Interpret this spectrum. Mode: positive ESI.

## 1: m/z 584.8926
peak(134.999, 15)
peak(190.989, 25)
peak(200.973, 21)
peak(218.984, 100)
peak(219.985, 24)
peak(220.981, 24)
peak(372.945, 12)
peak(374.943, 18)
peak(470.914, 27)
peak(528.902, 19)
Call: Likely inorganic or metal-containing ion. Observed at 0.6 min.

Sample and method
Source given for the study: environmental samples
Mass spectrometer: Q Exactive
Sample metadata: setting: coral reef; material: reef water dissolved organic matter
Project: Moorea2021 Diel PearlJam Recharge
Accession: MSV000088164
